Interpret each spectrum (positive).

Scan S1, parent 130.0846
84.0801 ... 16 C5H10N+ (loss of CH2O2) | 84.9582 ... 1 | 85.0897 ... 1 | 86.0968 ... 7 | 87.0432 ... 2 C4H7O2+ (loss of C2H5N) | 90.0530 ... 1 C3H8NO2+ (loss of C3H4) | 102.9680 ... 1 | 106.9618 ... 1 | 106.9969 ... 1 | 108.9405 ... 1 | 109.0441 ... 2 | 111.0497 ... 2 | 114.0930 ... 1 | 119.9727 ... 1 | 128.0174 ... 2 | 130.0843 ... 100 C6H12NO2+ precursor
ID: C6H12NO2+; most likely C6H11NO2 as [M+H]+. No structure assigned. Class: Carboxylic acids and derivatives. This scan alone may not settle the call. Elutes at 0.4 min.
Candidates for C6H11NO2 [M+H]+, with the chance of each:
  0.15 Pipecolic acid, O=C(O)C1CCCCN1
  0.04 N-Methyl-L-proline, CN1CCCC1C(=O)O
  0.03 cycloleucine, NC1(C(=O)O)CCCC1
  0.78 other

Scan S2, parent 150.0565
85.0270 ... 1 | 85.0450 ... 1 | 85.0582 ... 1 | 86.0882 ... 1 | 87.0246 ... 1 | 92.0101 ... 1 | 102.0532 ... 9 C4H8NO2+ (loss of CH4S) | 104.0513 ... 44 C4H10NS+ (loss of CH2O2) | 105.0534 ... 3 | 110.0094 ... 2 | 126.0679 ... 1 | 128.0161 ... 4 | 131.0528 ... 1 | 133.0011 ... 2 | 133.0297 ... 46 C5H9O2S+ (loss of NH3) | 134.0332 ... 2 | 134.0501 ... 1 | 135.0290 ... 10 | 141.0561 ... 2 | 141.0834 ... 1 | 148.0632 ... 1 | 150.0567 ... 100 C5H12NO2S+ precursor
ID: Best ion formula, uncertain: C5H12NO2S+. This scan alone may not settle the call. Elutes at 0.3 min.
Candidates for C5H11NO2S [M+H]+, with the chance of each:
  0.50 Methionine, CSCCC(N)C(=O)O
  0.50 other

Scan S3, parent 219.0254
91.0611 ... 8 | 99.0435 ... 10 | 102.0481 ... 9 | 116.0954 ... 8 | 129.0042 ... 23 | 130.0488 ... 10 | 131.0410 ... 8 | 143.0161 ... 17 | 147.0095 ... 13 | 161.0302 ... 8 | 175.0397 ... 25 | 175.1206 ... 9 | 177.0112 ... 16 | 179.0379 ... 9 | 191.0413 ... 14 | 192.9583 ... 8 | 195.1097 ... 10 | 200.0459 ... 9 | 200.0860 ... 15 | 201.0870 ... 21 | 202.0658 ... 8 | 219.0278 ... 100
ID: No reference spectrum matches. No confident formula. Small ions: 130.0488 C5H8NO3+, 99.0435 C5H7O2+. Elutes at 0.3 min.

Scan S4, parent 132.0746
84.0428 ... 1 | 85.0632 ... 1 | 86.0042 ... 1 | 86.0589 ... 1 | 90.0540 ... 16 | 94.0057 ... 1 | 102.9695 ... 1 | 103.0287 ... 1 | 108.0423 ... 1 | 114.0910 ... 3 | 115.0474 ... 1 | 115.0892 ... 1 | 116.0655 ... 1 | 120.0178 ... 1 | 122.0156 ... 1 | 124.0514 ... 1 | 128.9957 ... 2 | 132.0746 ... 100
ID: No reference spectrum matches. No confident formula. Small ions: 90.0540 C3H8NO2+, 86.0589 C4H8NO+. Elutes at 0.3 min.

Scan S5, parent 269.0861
110.0720 ... 2 | 115.0360 ... 3 | 119.0340 ... 6 C5H3N4+ (loss of C5H10O5) | 126.0895 ... 1 | 128.0382 ... 1 | 132.0987 ... 1 | 133.0488 ... 1 | 134.8604 ... 2 | 136.0598 ... 100 C4H10NO4+ (loss of C6H3N3O) | 137.0441 ... 97 C5H5N4O+ (*n1cnc2c(=O)nc[nH]c21) | 138.0388 ... 2 | 139.0479 ... 2 | 153.1015 ... 2 | 157.1233 ... 1 | 162.0540 ... 1 | 170.1013 ... 1 | 196.0574 ... 2 | 197.0523 ... 1 | 212.9619 ... 2 | 250.0978 ... 2 | 256.1471 ... 1 | 262.7091 ... 2
ID: [M+H]+ of C10H12N4O5, probably Inosine, O=c1nc[nH]c2c1ncn2C1OC(CO)C(O)C1O. Class: Purine nucleosides. Elutes at 0.4 min.
Candidates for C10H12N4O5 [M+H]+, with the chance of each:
  0.87 Inosine, O=c1nc[nH]c2c1ncn2C1OC(CO)C(O)C1O
  0.13 other

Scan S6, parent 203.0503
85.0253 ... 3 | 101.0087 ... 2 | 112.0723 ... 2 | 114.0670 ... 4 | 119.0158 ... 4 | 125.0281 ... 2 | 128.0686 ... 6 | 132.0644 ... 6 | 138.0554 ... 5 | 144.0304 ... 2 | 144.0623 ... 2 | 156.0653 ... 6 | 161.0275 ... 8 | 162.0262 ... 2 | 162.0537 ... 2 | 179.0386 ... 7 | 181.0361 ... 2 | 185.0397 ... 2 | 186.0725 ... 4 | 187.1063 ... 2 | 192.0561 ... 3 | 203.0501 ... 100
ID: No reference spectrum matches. No confident formula. Neutral losses: H2O to 185.0397. Elutes at 0.3 min.

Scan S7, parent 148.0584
84.0435 ... 31 C4H6NO+ (loss of CH2O2 + H2O) | 84.0798 ... 3 | 85.0163 ... 1 | 85.0453 ... 1 | 86.9932 ... 2 | 88.0462 ... 1 | 102.0529 ... 18 C4H8NO2+ (loss of CH2O2) | 102.0911 ... 1 | 103.0303 ... 1 | 103.0582 ... 1 | 117.0249 ... 1 | 117.0377 ... 1 | 123.0135 ... 1 | 130.0478 ... 35 C5H8NO3+ (loss of H2O) | 130.0819 ... 6 | 131.0111 ... 1 | 131.0517 ... 4 | 131.0897 ... 1 | 138.0489 ... 1 | 139.0402 ... 1 | 144.9767 ... 1 | 148.0589 ... 100 C5H10NO4+ precursor
ID: [M+H]+ of C5H9NO4, probably glutamic acid, NC(CCC(=O)O)C(=O)O. Elutes at 0.3 min.
Candidates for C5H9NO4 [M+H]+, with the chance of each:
  0.77 glutamic acid, NC(CCC(=O)O)C(=O)O
  0.23 other

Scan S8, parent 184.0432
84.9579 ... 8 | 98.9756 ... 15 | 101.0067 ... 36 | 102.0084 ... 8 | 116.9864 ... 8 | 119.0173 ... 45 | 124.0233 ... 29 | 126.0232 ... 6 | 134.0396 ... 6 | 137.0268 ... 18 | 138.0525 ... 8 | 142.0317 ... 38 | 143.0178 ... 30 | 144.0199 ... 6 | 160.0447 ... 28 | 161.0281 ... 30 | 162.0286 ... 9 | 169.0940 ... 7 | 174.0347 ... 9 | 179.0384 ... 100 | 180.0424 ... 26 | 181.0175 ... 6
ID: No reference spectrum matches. No confident formula. Neutral losses: C2H2O to 142.0317. Elutes at 0.3 min.

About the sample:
Sample origin: Mus musculus
Mass spectrometer: maXis
Study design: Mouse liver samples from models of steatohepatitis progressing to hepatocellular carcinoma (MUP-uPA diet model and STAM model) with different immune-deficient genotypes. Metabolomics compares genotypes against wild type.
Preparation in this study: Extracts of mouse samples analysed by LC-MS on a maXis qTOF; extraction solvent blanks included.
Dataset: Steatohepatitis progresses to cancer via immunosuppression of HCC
